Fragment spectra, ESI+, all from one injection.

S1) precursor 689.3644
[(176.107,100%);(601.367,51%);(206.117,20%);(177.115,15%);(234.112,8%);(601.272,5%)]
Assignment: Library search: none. Formula candidates: C36H53N2O11+ (score 0.25, explains 93%). tR 540 s.

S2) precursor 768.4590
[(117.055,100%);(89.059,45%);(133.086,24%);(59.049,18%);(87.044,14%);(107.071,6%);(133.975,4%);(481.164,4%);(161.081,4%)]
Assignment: Tentatively COC(=O)COCCOCCOCCOCCOCCOCCOCCOCCOCCOCCOCCOCCOCCOCCOCCO (C33H66O18, [M+NH4]+). tR 552 s.
Candidates for C33H66O18 [M+NH4]+, with the chance of each: COC(=O)COCCOCCOCCOCCOCCOCCOCCOCCOCCOCCOCCOCCOCCOCCOCCO, p=52%; O=C(O)CCOCCOCCOCCOCCOCCOCCOCCOCCOCCOCCOCCOCCOCCOCCOCCO, p=9%; none of these, p=39%
Fragment ions: m/z 161.081 C7H13O4+; m/z 133.086 C6H13O3+; m/z 117.055 C5H9O3+; m/z 107.071 C4H11O3+; m/z 89.059 C4H9O2+; m/z 87.044 C4H7O2+; m/z 59.049 C3H7O+

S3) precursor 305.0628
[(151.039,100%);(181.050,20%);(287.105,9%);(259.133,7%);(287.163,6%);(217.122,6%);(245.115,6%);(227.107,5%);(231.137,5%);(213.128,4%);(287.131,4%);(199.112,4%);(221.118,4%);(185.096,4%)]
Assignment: C13H14NaO7+; most likely C13H14O7 as [M+Na]+. No structure assigned. This ion alone may not settle the call. tR 556 s.
Fragment ions: m/z 181.050 C9H9O4+ (C4H5NaO3 lost); m/z 151.039 C8H7O3+ (C5H7NaO4 lost)

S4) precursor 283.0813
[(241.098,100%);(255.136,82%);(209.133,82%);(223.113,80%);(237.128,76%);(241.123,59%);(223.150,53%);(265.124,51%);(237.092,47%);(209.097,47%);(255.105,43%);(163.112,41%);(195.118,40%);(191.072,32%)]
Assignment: Ion formula C13H15O7+; adduct and structure open. A better scan would help confirm this. tR 558 s.

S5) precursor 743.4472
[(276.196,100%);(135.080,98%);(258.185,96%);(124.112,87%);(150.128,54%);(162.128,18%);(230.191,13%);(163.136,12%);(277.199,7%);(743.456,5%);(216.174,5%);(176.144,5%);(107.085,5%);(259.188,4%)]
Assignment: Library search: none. Formula candidates: C41H63N2O10+ (score 0.19, explains 92%). By mass alone: 162.128 C11H16N+, 150.128 C10H16N+, 135.080 C9H11O+, 124.112 C8H14N+. tR 559 s.

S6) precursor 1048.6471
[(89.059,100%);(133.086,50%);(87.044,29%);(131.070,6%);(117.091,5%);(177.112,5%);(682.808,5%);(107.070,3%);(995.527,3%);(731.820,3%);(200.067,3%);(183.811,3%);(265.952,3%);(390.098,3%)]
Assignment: Tentatively OCCOCCOCCOCCOCCOCCOCCOCCOCCOCCOCCOCCOCCOCCOCCOCCOCCOCCOCCOCCOCCOCCOCCO (C46H94O24, [M+NH4]+). tR 567 s.
Candidates for C46H94O24 [M+NH4]+, with the chance of each: OCCOCCOCCOCCOCCOCCOCCOCCOCCOCCOCCOCCOCCOCCOCCOCCOCCOCCOCCOCCOCCOCCOCCO, p=65%; none of these, p=35%
Fragment ions: m/z 177.112 C8H17O4+; m/z 133.086 C6H13O3+; m/z 131.070 C6H11O3+; m/z 117.091 C6H13O2+; m/z 89.059 C4H9O2+; m/z 87.044 C4H7O2+

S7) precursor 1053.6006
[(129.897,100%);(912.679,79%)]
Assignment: Ion formula probably C46H94NaO24+. This ion alone may not settle the call. tR 568 s.

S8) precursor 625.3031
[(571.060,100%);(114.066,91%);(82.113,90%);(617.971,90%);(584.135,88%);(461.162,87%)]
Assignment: Ion formula probably C26H50NaO15+. This ion alone may not settle the call. tR 569 s.

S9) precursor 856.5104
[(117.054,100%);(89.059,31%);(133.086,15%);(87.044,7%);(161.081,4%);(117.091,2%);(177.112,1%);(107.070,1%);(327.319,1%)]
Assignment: Tentatively COC(=O)COCCOCCOCCOCCOCCOCCOCCOCCOCCOCCOCCOCCOCCOCCOCCOCCOCCO (C37H74O20, [M+NH4]+). Class: Carboxylic acids and derivatives. tR 576 s.
Candidates for C37H74O20 [M+NH4]+, with the chance of each: COC(=O)COCCOCCOCCOCCOCCOCCOCCOCCOCCOCCOCCOCCOCCOCCOCCOCCOCCO, p=52%; O=C(O)CCOCCOCCOCCOCCOCCOCCOCCOCCOCCOCCOCCOCCOCCOCCOCCOCCOCCO, p=7%; none of these, p=41%
Fragment ions: m/z 161.081 C7H13O4+; m/z 133.086 C6H13O3+; m/z 117.054 C5H9O3+; m/z 89.059 C4H9O2+; m/z 87.044 C4H7O2+

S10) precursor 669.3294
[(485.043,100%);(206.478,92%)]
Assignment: Ion formula probably C28H54NaO16+. This ion alone may not settle the call. tR 581 s.

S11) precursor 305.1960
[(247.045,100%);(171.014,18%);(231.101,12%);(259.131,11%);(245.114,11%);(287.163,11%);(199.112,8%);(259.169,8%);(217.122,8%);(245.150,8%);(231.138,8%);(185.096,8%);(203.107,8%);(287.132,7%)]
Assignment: Ion formula probably C15H29O6+. A better scan would help confirm this. Much of the strong signal is not assigned to this ion. tR 599 s.

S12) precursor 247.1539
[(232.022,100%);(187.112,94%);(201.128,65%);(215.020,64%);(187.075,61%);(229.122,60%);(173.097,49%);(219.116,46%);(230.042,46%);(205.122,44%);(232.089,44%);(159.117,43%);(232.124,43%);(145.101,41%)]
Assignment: Ion formula C12H23O5+; adduct and structure open. This ion alone may not settle the call. tR 630 s.

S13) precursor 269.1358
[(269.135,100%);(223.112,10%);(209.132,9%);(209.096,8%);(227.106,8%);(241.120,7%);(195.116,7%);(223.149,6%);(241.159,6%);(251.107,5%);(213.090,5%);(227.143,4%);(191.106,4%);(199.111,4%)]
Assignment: Reads as calcium adduct ion (CaC12H25N2S+). tR 638 s.

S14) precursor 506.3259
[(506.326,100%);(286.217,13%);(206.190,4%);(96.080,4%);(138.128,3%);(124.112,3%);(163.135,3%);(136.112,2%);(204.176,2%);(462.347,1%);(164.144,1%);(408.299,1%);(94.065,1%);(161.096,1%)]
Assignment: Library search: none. No confident formula. By mass alone: 138.128 C9H16N+, 136.112 C9H14N+, 124.112 C8H14N+, 96.080 C6H10N+, 94.065 C6H8N+. tR 640 s.

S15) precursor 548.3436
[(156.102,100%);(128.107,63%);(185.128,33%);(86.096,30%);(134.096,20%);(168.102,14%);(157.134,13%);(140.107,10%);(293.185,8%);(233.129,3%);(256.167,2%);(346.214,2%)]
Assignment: Ion formula probably C28H46N5O6+. tR 648 s.
Fragment ions: m/z 293.185 C16H25N2O3+; m/z 185.128 C9H17N2O2+; m/z 168.102 C9H14NO2+; m/z 157.134 C8H17N2O+; m/z 156.102 C8H14NO2+; m/z 140.107 C8H14NO+; m/z 134.096 C9H12N+; m/z 128.107 C7H14NO+; m/z 86.096 C5H12N+

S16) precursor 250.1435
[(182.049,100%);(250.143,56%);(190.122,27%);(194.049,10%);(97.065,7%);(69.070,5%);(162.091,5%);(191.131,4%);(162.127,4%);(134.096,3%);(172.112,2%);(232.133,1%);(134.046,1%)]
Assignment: Ion formula C14H20NO3+; adduct and structure open. tR 658 s.

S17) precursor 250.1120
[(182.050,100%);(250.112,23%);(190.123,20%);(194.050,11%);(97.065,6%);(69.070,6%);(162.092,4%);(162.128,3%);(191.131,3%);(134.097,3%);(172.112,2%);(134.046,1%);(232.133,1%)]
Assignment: Likely N-(3-methylbut-2-enyl)-2-methylsulfanyl-7H-purin-6-amine, CSc1nc(NCC=C(C)C)c2[nH]cnc2n1 (C11H15N5S, [M+H]+). tR 659 s.
Candidates for C11H15N5S [M+H]+, with the chance of each: N-(3-methylbut-2-enyl)-2-methylsulfanyl-7H-purin-6-amine, CSc1nc(NCC=C(C)C)c2[nH]cnc2n1, p=76%; none of these, p=24%
Fragment ions: m/z 250.112 C11H16N5S+ (precursor); m/z 194.050 C7H8N5S+ (C4H8 lost); m/z 182.050 C6H8N5S+ (C5H8 lost); m/z 69.070 C5H9+ (C6H7N5S lost)

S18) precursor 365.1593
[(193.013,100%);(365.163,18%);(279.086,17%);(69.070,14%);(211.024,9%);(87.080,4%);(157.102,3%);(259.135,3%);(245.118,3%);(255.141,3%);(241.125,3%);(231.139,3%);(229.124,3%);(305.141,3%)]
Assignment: Ion formula probably C19H25O7+. tR 663 s.
Fragment ions: m/z 365.163 C19H25O7+ (precursor); m/z 279.086 C14H15O6+ (C5H10O lost); m/z 211.024 C9H7O6+ (C10H18O lost); m/z 193.013 C9H5O5+ (C10H20O2 lost); m/z 87.080 C5H11O+; m/z 69.070 C5H9+

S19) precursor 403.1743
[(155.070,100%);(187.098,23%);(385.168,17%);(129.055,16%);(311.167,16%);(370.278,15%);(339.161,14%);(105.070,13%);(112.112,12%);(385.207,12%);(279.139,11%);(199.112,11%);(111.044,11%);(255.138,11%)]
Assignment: Ion formula probably C22H27O7+. tR 666 s.
Fragment ions: m/z 255.138 C17H19O2+ (C5H8O5 lost); m/z 199.112 C14H15O+; m/z 155.070 C8H11O3+; m/z 129.055 C6H9O3+; m/z 111.044 C6H7O2+; m/z 105.070 C8H9+

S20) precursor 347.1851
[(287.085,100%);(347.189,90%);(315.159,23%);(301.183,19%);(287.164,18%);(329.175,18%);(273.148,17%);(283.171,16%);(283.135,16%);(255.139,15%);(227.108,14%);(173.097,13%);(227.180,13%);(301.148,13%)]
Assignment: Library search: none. No confident formula. Neutral losses: H2O to 329.175, CH4O to 315.159, C2H4O2 to 287.164. tR 677 s.

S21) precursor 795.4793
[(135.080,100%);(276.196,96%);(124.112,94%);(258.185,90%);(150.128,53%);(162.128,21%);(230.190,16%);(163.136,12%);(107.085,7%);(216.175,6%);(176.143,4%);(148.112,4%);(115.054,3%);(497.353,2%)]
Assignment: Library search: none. No confident formula. By mass alone: 162.128 C11H16N+, 150.128 C10H16N+, 135.080 C9H11O+, 124.112 C8H14N+, 107.085 C8H11+. tR 692 s.

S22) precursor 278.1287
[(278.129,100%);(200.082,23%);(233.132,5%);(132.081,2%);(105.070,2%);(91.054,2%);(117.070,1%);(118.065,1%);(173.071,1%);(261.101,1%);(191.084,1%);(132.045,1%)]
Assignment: Likely Coelenteramine, Nc1ncc(-c2ccc(O)cc2)nc1Cc1ccccc1 (C17H15N3O, [M+H]+). tR 694 s.
Candidates for C17H15N3O [M+H]+, with the chance of each: Coelenteramine, Nc1ncc(-c2ccc(O)cc2)nc1Cc1ccccc1, p=77%; none of these, p=23%
Fragment ions: m/z 278.129 C17H16N3O+ (precursor); m/z 200.082 C11H10N3O+ (C6H6 lost); m/z 173.071 C10H9N2O+ (C7H7N lost); m/z 132.081 C9H10N+ (C8H6N2O lost); m/z 118.065 C8H8N+ (C9H8N2O lost); m/z 117.070 C9H9+ (C8H7N3O lost); m/z 105.070 C8H9+ (C9H7N3O lost); m/z 91.054 C7H7+ benzyl/tropylium

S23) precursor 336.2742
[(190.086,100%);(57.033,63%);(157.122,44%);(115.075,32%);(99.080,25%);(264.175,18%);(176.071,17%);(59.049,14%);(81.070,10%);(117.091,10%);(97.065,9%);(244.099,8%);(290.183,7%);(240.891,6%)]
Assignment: Ion formula C17H38NO5+; adduct and structure open. Class: Organooxygen compounds. A better scan would help confirm this. tR 702 s.
Fragment ions: m/z 157.122 C9H17O2+ (C8H21NO3 lost); m/z 117.091 C6H13O2+; m/z 115.075 C6H11O2+; m/z 99.080 C6H11O+; m/z 97.065 C6H9O+; m/z 81.070 C6H9+; m/z 59.049 C3H7O+; m/z 57.033 C3H5O+

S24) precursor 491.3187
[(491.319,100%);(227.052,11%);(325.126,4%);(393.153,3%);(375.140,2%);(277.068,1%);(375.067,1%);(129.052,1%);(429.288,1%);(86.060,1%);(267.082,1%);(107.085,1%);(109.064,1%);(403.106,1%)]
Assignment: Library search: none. No confident formula. By mass alone: 107.085 C8H11+, 86.060 C4H8NO+. tR 705 s.

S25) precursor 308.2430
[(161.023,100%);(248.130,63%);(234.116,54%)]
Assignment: Ion formula probably C15H34NO5+. This ion alone may not settle the call. tR 707 s.

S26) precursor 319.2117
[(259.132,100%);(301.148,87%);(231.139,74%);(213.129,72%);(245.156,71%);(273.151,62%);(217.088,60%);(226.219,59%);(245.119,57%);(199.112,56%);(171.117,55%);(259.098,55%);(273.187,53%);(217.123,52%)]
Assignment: Ion formula C16H31O6+; adduct and structure open. This ion alone may not settle the call. tR 711 s.

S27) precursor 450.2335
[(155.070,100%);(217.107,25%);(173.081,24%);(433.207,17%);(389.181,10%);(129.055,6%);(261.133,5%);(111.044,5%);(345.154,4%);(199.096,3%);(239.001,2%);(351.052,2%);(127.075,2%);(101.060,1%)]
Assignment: Likely 1,4,7,14,17,20-hexaoxacyclohexacosane-8,13,21,26-tetrone, O=C1CCCCC(=O)OCCOCCOC(=O)CCCCC(=O)OCCOCCO1 (C20H32O10, [M+NH4]+). Class: Carboxylic acids and derivatives. tR 715 s.
Candidates for C20H32O10 [M+NH4]+, with the chance of each: 1,4,7,14,17,20-hexaoxacyclohexacosane-8,13,21,26-tetrone, O=C1CCCCC(=O)OCCOCCOC(=O)CCCCC(=O)OCCOCCO1, p=72%; none of these, p=28%
Fragment ions: m/z 433.207 C20H33O10+ (NH3 lost); m/z 389.181 C18H29O9+ (C2H7NO lost); m/z 345.154 C16H25O8+ (C4H11NO2 lost); m/z 261.133 C12H21O6+ (C8H15NO4 lost); m/z 217.107 C10H17O5+; m/z 173.081 C8H13O4+; m/z 155.070 C8H11O3+; m/z 129.055 C6H9O3+; m/z 111.044 C6H7O2+

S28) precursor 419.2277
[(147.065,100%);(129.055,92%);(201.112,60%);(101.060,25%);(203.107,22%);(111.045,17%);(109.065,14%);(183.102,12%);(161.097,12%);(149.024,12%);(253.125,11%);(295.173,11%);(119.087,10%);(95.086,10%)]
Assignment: Ion formula probably C20H35O9+. tR 718 s.
Fragment ions: m/z 203.107 C13H15O2+; m/z 201.112 C10H17O4+; m/z 183.102 C10H15O3+; m/z 149.024 C8H5O3+; m/z 147.065 C6H11O4+; m/z 129.055 C6H9O3+; m/z 111.045 C6H7O2+; m/z 109.065 C7H9O+; m/z 101.060 C5H9O2+; m/z 95.086 C7H11+

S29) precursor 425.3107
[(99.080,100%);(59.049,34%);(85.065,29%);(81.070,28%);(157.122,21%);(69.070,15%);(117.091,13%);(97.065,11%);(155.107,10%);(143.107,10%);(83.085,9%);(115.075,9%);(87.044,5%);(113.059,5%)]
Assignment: Tentatively PPG (7), CC(O)COC(C)COC(C)COC(C)COC(C)COC(C)COC(C)CO or a related isomer (C21H44O8, [M+H]+). Class: Organooxygen compounds. tR 721 s.
Candidates for C21H44O8 [M+H]+, with the chance of each: PPG (7), CC(O)COC(C)COC(C)COC(C)COC(C)COC(C)COC(C)CO, p=10%; none of these, p=90%
Fragment ions: m/z 157.122 C9H17O2+; m/z 155.107 C9H15O2+; m/z 143.107 C8H15O2+; m/z 117.091 C6H13O2+; m/z 115.075 C6H11O2+; m/z 113.059 C6H9O2+; m/z 99.080 C6H11O+; m/z 97.065 C6H9O+; m/z 87.044 C4H7O2+; m/z 85.065 C5H9O+; m/z 83.085 C6H11+; m/z 81.070 C6H9+; m/z 69.070 C5H9+; m/z 59.049 C3H7O+

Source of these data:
Source given for the study: environmental samples
MS platform: Q Exactive
Preparation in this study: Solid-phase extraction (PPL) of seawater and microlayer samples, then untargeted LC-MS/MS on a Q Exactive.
Setting: seaspray mesocosm
Material: total organic matter
Extract: solid-phase extraction (PPL)
Data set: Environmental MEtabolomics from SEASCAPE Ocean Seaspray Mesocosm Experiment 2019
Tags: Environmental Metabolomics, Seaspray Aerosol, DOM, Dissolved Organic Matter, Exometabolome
